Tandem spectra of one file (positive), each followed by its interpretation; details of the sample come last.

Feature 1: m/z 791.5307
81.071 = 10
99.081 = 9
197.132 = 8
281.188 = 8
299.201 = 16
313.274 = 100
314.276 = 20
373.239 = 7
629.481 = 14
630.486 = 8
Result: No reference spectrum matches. No formula scored well. Fragments with one fitting formula: 99.081 C6H11O+, 81.071 C6H9+. tR 461 s.

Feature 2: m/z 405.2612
339.191 = 8
387.251 = 100 C22H36NaO4+ loss of H2O
388.256 = 21
389.257 = 3
403.246 = 38
405.260 = 10 C22H38NaO5+ precursor
Result: C22H38NaO5+; most likely C22H38O5 as [M+Na]+. No structure assigned. (p = 0.77). tR 413 s.
Possible structures for C22H38O5 [M+Na]+ (probability): misoprostol, CCCCC(C)(O)CC=CC1C(O)CC(=O)C1CCCCCCC(=O)OC (0.11) | not listed (0.89)

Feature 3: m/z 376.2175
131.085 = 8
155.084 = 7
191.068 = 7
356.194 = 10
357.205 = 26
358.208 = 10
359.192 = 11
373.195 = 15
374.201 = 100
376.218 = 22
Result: Ion formula C20H32NaO5+; adduct and structure open. The selected precursor is its M+1 isotope peak. tR 340 s.

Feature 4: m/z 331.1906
91.054 = 66 C7H7+
105.069 = 100 C8H9+
117.070 = 77 C9H9+
119.085 = 73 C9H11+
129.069 = 91 C10H9+
131.085 = 81 C10H11+
143.086 = 87 C11H11+
145.101 = 62 C11H13+
155.085 = 62
175.111 = 66 C12H15O+
Result: C20H27O4+; most likely C20H26O4 as [M+H]+. No structure assigned. (p = 0.76). tR 287 s.

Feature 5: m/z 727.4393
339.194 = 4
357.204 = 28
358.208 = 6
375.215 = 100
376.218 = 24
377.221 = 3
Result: Tentative composition C40H64NaO10+. (p = 0.77). tR 299 s.

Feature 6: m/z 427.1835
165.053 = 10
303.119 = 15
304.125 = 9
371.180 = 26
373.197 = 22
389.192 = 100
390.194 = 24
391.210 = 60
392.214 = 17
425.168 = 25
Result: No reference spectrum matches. No formula scored well. tR 293 s.

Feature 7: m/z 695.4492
191.068 = 5 C9H12NaO3+
341.208 = 27 C20H30NaO3+
342.212 = 7
357.203 = 9 C20H30NaO4+
359.219 = 100 C20H32NaO4+
360.223 = 23
361.233 = 12 C20H34NaO4+
381.201 = 8
Result: Tentative composition C40H64NaO8+. This ion alone may not settle the call. (p = 0.54). tR 355 s.

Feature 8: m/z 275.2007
88.077 = 38
91.055 = 50 C7H7+
95.086 = 24 C7H11+
105.070 = 87 C8H9+
106.086 = 36
117.069 = 31 C9H9+
119.085 = 34 C9H11+
131.084 = 45
145.101 = 43 C11H13+
256.264 = 100
Result: Ion formula C18H27O2+; adduct and structure open. (p = 1.00). tR 328 s.

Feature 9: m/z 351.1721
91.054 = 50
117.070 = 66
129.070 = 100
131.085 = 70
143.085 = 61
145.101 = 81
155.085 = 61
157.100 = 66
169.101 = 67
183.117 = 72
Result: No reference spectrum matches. Tentative formulas, best first: C19H28O4P+, score 0.24. Fragments with one fitting formula: 169.101 C13H13+, 157.100 C12H13+, 155.085 C12H11+, 145.101 C11H13+, 143.085 C11H11+, 131.085 C10H11+, 129.070 C10H9+, 117.070 C9H9+, 91.054 C7H7+. Often a marker: 91.054 (benzyl or tropylium); isomers are possible. tR 311 s.

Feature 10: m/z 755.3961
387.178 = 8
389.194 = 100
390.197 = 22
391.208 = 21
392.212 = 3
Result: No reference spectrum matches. Tentative formulas, best first: C40H60NaO12+, score 0.08. tR 276 s.

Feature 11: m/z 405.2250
91.054 = 3 C7H7+
127.034 = 3
155.086 = 4 C12H11+
181.122 = 4 C11H17O2+
207.136 = 3 C11H20NaO2+
217.126 = 4
353.172 = 7
371.184 = 13
403.250 = 8
405.224 = 100 C21H34NaO6+ precursor
Result: Tentative composition C21H34NaO6+. (p = 0.69). tR 326 s.

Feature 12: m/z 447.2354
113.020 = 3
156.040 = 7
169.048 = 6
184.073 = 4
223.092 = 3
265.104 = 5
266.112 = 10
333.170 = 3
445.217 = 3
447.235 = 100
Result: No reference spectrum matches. No formula scored well. tR 296 s.

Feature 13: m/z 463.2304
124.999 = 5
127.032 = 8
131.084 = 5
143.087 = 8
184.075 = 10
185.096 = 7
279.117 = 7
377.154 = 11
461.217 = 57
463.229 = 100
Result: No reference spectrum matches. No formula scored well. tR 286 s.

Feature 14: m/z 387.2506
121.065 = 4 C8H9O+
135.080 = 4 C9H11O+
159.081 = 3 C11H11O+
165.052 = 4 C7H10NaO3+
185.096 = 3 C13H13O+
199.111 = 3
204.111 = 13
206.128 = 13
385.236 = 5
387.251 = 100 C22H36NaO4+ precursor
Result: Tentative composition C22H36NaO4+. (p = 0.54). tR 329 s.
Possible structures for C22H36O4 [M+Na]+ (probability): Ciprostene (calcium salt), CCCCCC(O)C=CC1C(O)CC2(C)CC(=CCCCC(=O)O)CC12 (0.30) | not listed (0.70)

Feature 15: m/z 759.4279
373.199 = 7 C20H30NaO5+
389.193 = 30 C20H30NaO6+
390.197 = 8
391.209 = 100 C20H32NaO6+
392.213 = 23
393.219 = 5
Result: Tentative composition C40H64NaO12+. (p = 0.82). tR 285 s.

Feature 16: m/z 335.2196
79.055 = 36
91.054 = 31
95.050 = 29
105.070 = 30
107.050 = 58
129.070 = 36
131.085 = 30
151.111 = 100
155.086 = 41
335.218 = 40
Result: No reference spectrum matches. No formula scored well. Fragments with one fitting formula: 131.085 C10H11+, 129.070 C10H9+, 105.070 C8H9+, 95.050 C6H7O+, 91.054 C7H7+. Often a marker: 91.054 (benzyl or tropylium); isomers are possible. tR 341 s.

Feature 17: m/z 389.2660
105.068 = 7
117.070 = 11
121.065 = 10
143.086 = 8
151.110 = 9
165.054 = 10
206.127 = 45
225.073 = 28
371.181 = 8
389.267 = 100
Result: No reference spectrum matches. No formula scored well. Fragments with one fitting formula: 143.086 C11H11+, 117.070 C9H9+. tR 321 s.

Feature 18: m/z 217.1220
91.055 = 22 C7H7+
115.055 = 39 C9H7+
117.070 = 100 C9H9+
128.062 = 30 C10H8+•
129.070 = 72 C10H9+ loss of C4H8O2
142.077 = 18 C11H10+•
155.086 = 17 C12H11+ loss of C2H6O2
157.101 = 18 C12H13+ loss of C2H4O2
166.077 = 24
181.101 = 18 C14H13+ loss of 2 H2O
Result: C14H17O2+; most likely C14H16O2 as [M+H]+. No structure assigned. (p = 0.71). tR 302 s.

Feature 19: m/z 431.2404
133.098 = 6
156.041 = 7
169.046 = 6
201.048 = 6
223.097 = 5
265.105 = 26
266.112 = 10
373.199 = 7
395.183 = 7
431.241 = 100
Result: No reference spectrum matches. No formula scored well. tR 346 s.

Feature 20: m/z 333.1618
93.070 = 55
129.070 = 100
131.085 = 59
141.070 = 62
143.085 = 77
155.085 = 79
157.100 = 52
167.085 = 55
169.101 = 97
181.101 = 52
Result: Possibly a dimer of the ion at 167.085. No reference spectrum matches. No formula scored well. Fragments with one fitting formula: 169.101 C13H13+, 157.100 C12H13+, 141.070 C11H9+, 131.085 C10H11+, 129.070 C10H9+, 93.070 C7H9+. tR 318 s.

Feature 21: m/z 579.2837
149.021 = 3
230.991 = 5
249.003 = 12
287.197 = 3
341.052 = 10 C9H18NaO10S+
353.267 = 100
354.270 = 20
395.276 = 5 C21H40NaO5+
481.312 = 4 C25H46NaO7+ loss of H2O4S
579.282 = 12 C25H48NaO11S+ precursor
Result: Likely the lipid SQMG 16:0 (C25H48O11S, [M+Na]+). (p = 0.74). tR 435 s.

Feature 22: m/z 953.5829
99.081 = 6 C6H11O+
281.189 = 16 C20H25O+
299.200 = 17 C20H27O2+
313.274 = 100 C19H37O3+
314.278 = 15
373.239 = 7 C23H33O4+
611.469 = 19 C39H63O5+
612.474 = 7
629.476 = 29 C39H65O6+
630.482 = 10
Result: Tentative composition C51H85O16+. (p = 0.80). tR 425 s.

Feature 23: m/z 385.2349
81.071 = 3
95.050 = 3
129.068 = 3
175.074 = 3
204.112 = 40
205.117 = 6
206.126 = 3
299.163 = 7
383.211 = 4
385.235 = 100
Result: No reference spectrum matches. No formula scored well. Fragments with one fitting formula: 95.050 C6H7O+. tR 343 s.

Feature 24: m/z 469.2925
343.224 = 53 C20H32NaO3+
344.229 = 11
345.230 = 3
353.267 = 3 C19H38NaO4+
361.230 = 2
469.292 = 100 C27H42NaO5+ precursor
Result: Tentative composition C27H42NaO5+. (p = 0.66). tR 480 s.
Possible structures for C27H42O5 [M+Na]+ (probability): CC(C)CCCC(C)C1CCC2C(=CC(=O)OC3(C)CCC(O)CC3=O)C(=O)CCC21C (0.10) | trihydroxy-24-oxocalciol, C=C1C(=CC=C2CCCC3(C)C2CCC3C(C)CC(O)C(=O)C(C)(C)O)CC(O)CC1O (0.04) | not listed (0.86)

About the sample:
Sample origin: Halymenia
Instrument: maXis
Study design: Untargeted LC-MS/MS profiling of extracts from different seaweed species collected in Hawaii. The design compares species; there are no interventions.
Preparation in this study: 50% methanol/water extracts of dried seaweed; LC-MS/MS on a Bruker maXis qTOF.
Material: seaweed thallus
Extract: 50% methanol/water
Title: Macroalgae samples from Kona, HI
Tags: seaweed, macroalgae
